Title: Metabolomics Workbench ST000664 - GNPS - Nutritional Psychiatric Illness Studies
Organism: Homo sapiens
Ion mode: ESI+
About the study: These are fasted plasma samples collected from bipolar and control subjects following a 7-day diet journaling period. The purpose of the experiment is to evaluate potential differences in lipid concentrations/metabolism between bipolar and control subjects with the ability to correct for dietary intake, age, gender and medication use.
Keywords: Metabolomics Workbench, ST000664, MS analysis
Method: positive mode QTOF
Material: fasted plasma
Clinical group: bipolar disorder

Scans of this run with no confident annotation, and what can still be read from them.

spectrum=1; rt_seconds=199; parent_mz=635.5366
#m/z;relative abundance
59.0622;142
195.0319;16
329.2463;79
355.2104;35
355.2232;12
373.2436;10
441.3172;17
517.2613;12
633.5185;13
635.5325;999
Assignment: Tentative composition C38H71N2O5+. Another ion of the same compound would help confirm this.

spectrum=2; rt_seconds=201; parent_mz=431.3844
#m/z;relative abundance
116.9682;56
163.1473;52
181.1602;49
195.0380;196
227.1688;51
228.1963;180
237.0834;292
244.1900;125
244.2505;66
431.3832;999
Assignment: No formula scored well. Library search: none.

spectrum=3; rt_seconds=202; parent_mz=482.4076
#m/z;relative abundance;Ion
89.0631;51;
133.0849;119;
177.1139;34;
195.1182;27;
283.1751;582;C12H27O7+
367.2741;22;
422.2007;24;
465.3748;163;
465.4146;84;
482.4025;999;C25H56NO7+ (precursor)
Assignment: Ion C25H56NO7+, likely [M+NH4]+ of C25H52O7; structure open. A better scan would help confirm this. (p = 0.86).
Possible structures for C25H52O7 [M+NH4]+ (probability): CCCCCCCCCCCCCOCCOCCOCCOCCOCCOCCO, p=21%; CCCCCCCCCCCC(C)OCCOCCOCCOCCOCCOCCO (in silico), p=7%; other, p=72%

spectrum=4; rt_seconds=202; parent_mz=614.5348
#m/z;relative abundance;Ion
245.2256;155;C18H29+
263.2385;310;C18H31O+
281.2471;999;C18H33O2+
299.2570;428;C18H35O3+
317.2688;733;C18H37O4+
415.2568;113;
561.4809;205;
579.4965;659;C36H67O5+ (H2O + NH3 lost)
597.5043;489;
614.5356;204;C36H72NO6+ (precursor)
Assignment: Ion C36H72NO6+, likely [M+NH4]+ of C36H68O6; structure open. (p = 0.89)

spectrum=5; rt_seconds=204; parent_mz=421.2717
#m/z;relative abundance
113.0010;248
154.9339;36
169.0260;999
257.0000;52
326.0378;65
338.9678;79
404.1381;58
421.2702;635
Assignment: Ranked ion formulas (unconfirmed): C21H42O6P+ 0.23. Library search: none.

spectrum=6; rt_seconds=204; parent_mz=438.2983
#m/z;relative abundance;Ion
113.0002;150;CH6O4P+
133.0856;37;
169.0254;829;C4H10O5P+
239.1500;107;
356.2854;31;
421.2717;999;C21H42O6P+ (NH3 lost)
421.3498;100;
438.2953;192;C21H45NO6P+ (precursor)
Assignment: Tentative composition C21H45NO6P+. The call may need more than this one scan. (p = 0.80)

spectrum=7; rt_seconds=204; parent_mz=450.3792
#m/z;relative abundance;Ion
267.2667;64;
341.3052;539;C21H41O3+
415.3415;999;C24H47O5+ (H2O + NH3 lost)
433.3513;221;C24H49O6+ (NH3 lost)
450.3776;140;C24H52NO6+ (precursor)
Assignment: [M+NH4]+ of C24H48O6; a weak lead is 3-(2,3-Dihydroxypropoxy)-2-hydroxypropyl stearate, CCCCCCCCCCCCCCCCCC(=O)OCC(O)COCC(O)CO or something close to it. (p = 0.65).
Possible structures for C24H48O6 [M+NH4]+ (probability): 3-(2,3-Dihydroxypropoxy)-2-hydroxypropyl stearate, CCCCCCCCCCCCCCCCCC(=O)OCC(O)COCC(O)CO, p=65%; CC(C)CCCCCCCCCCCCCCC(=O)OCC(O)COCC(O)CO, p=9%; CCCCCCCCCCCCCCCCCC(=O)OC(CO)COCC(O)CO, p=4%; [2-(2,3-dihydroxypropoxy)-3-hydroxypropyl] octadecanoate, CCCCCCCCCCCCCCCCCC(=O)OCC(CO)OCC(O)CO, p=4%; other, p=18%

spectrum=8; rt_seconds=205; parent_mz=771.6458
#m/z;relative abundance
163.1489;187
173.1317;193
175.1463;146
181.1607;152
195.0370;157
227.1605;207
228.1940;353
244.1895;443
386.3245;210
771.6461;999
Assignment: Fragments with one fitting formula: 163.1489 C12H19+. No formula scored well. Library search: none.

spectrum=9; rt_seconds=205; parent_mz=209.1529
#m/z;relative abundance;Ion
67.0556;153;C5H7+
79.0547;138;C6H7+
81.0709;239;C6H9+
93.0718;128;
95.0848;116;C7H11+
107.0862;115;C8H11+
131.0864;119;C10H11+ (C3H10O2 lost)
173.1309;284;
191.1451;266;C13H19O+ (H2O lost)
209.1545;999;C13H21O2+ (precursor)
Assignment: Ion C13H21O2+, likely [M+H]+ of C13H20O2; structure open. (p = 0.89)

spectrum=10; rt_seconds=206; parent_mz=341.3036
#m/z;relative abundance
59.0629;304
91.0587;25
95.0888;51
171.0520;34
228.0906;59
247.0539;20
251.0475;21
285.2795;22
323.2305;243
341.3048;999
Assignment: Tentative composition C21H41O3+. The call may need more than this one scan.

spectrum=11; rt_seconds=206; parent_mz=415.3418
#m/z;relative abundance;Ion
57.0364;39;
57.0717;22;
71.0875;23;
75.0453;35;C3H7O2+
109.1029;24;C8H13+
131.0707;54;C6H11O3+
267.2691;116;C18H35O+
341.3136;23;
355.2545;41;
415.3421;999;C24H47O5+ (precursor)
Assignment: Ion C24H47O5+, likely [M+H]+ of C24H46O5; structure open. A better scan would help confirm this. (p = 0.72)

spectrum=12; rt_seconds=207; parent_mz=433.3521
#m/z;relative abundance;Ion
75.0453;35;
100.1127;55;
131.0656;35;
195.0321;50;
267.2607;47;
267.2760;31;
341.3046;470;C21H41O3+ (C3H8O3 lost)
415.3419;999;C24H47O5+ (H2O lost)
433.3535;413;C24H49O6+ (precursor)
Assignment: [M+H]+ of C24H48O6; a weak lead is 3-(2,3-Dihydroxypropoxy)-2-hydroxypropyl stearate, CCCCCCCCCCCCCCCCCC(=O)OCC(O)COCC(O)CO or something close to it. Class: Glycerolipids. (p = 0.63).
Possible structures for C24H48O6 [M+H]+ (probability): 3-(2,3-Dihydroxypropoxy)-2-hydroxypropyl stearate, CCCCCCCCCCCCCCCCCC(=O)OCC(O)COCC(O)CO, p=63%; CCCCCCCCCCCCCCCCCC(=O)OC(CO)COCC(O)CO, p=9%; [2-(2,3-dihydroxypropoxy)-3-hydroxypropyl] octadecanoate, CCCCCCCCCCCCCCCCCC(=O)OCC(CO)OCC(O)CO, p=4%; CC(C)CCCCCCCCCCCCCCC(=O)OCC(O)COCC(O)CO, p=3%; other, p=21%

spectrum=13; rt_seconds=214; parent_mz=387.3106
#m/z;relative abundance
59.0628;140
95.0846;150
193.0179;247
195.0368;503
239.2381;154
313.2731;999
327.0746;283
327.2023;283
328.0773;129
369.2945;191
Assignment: Tentative composition C22H43O5+.

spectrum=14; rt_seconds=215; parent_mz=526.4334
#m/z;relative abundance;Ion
89.0608;36;
133.0851;85;
177.1093;22;
239.1464;16;
327.2022;280;C14H31O8+
466.2526;16;
491.4469;18;
509.4087;124;C27H57O8+ (NH3 lost)
509.4313;16;
526.4299;999;C27H60NO8+ (precursor)
Assignment: Ion C27H60NO8+, likely [M+NH4]+ of C27H56O8; structure open. A better scan would help confirm this. (p = 0.74).
Possible structures for C27H56O8 [M+NH4]+ (probability): CCCCCCCCCCCCCOCCOCCOCCOCCOCCOCCOCCO, p=14%; CCCCCCCCCCCC(C)OCCOCCOCCOCCOCCOCCOCCO (in silico), p=5%; CC(C)CCCCCCCCCCOCCOCCOCCOCCOCCOCCOCCO, p=3%; other, p=78%

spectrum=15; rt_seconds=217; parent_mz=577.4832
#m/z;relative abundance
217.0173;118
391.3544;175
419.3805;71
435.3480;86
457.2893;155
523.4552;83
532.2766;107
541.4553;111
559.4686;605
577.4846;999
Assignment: Tentative composition C36H65O5+. A better scan would help confirm this.
